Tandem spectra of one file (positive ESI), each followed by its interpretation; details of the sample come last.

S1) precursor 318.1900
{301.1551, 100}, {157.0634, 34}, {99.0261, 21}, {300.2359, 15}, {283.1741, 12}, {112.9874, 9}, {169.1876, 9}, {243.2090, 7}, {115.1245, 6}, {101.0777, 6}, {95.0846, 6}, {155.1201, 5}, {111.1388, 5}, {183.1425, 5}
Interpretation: Ion formula C15H28NO6+; adduct and structure open. A better scan would help confirm this. Some main peaks are unassigned, so the spectrum may be mixed. It comes off at 681 s.

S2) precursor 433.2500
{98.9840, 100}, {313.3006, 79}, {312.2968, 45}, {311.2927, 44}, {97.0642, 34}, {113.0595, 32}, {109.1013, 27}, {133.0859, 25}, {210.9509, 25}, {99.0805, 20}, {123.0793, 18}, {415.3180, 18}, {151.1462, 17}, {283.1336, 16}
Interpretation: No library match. Formula: undetermined. By mass alone: 133.0859 C6H13O3+, 113.0595 C6H9O2+, 109.1013 C8H13+, 99.0805 C6H11O+. It comes off at 682 s.

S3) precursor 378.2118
{97.0644, 100} <C6H9O+>, {99.0437, 93} <C5H7O2+>, {115.0750, 82} <C6H11O2+>, {113.0595, 57} <C6H9O2+>, {141.0906, 49} <C8H13O2+>, {131.0702, 45} <C6H11O3+>, {101.0593, 40} <C5H9O2+>, {123.0800, 38} <C8H11O+>, {142.0989, 37}, {95.0854, 28} <C7H11+>, {144.0612, 21}, {359.2586, 21}, {360.2040, 21}, {163.1460, 21}
Interpretation: Best ion formula, uncertain: C17H32NO8+. This spectrum alone may not be enough to confirm it. Estimated probability 0.65. It comes off at 683 s.

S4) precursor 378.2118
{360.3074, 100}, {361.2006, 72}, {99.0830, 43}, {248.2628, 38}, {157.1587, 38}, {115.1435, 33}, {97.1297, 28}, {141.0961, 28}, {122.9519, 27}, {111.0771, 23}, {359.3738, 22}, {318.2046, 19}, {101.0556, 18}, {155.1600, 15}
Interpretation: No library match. Formula: undetermined. By mass alone: 157.1587 C10H21O+. It comes off at 684 s.

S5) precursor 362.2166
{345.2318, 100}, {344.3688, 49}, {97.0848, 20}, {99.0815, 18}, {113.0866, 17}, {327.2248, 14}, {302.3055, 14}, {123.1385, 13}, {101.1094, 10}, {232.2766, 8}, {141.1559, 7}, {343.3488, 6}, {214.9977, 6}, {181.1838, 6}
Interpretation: Ion formula C17H32NO7+; adduct and structure open. A better scan would help confirm this. It comes off at 686 s.

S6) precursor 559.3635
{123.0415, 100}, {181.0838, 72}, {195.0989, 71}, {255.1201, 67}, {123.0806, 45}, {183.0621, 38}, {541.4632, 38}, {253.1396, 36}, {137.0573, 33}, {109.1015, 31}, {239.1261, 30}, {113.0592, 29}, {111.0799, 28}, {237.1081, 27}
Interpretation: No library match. Formula: undetermined. By mass alone: 123.0806 C8H11O+, 109.1015 C8H13+. It comes off at 688 s.

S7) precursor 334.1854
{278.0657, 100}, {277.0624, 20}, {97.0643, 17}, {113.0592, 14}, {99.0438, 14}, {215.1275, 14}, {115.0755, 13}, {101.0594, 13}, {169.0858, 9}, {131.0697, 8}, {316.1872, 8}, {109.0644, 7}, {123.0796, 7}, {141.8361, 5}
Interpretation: Best ion formula, uncertain: C15H28NO7+. This spectrum alone may not be enough to confirm it. It comes off at 693 s.

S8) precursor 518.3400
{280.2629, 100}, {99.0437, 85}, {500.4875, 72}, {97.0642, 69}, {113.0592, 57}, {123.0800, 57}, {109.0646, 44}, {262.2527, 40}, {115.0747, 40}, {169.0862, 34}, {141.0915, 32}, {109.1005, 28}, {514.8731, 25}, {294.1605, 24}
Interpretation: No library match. Formula: undetermined. By mass alone: 169.0862 C9H13O3+, 141.0915 C8H13O2+, 109.1005 C8H13+, 109.0646 C7H9O+. It comes off at 694 s.

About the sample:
Source: Homo sapiens
Mass spectrometer: LTQ Velos ETD
Clinical group: reference population, no known metabolic disease
Material: blood plasma
Method: LC-MS/MS lipidomics positive mode
Project: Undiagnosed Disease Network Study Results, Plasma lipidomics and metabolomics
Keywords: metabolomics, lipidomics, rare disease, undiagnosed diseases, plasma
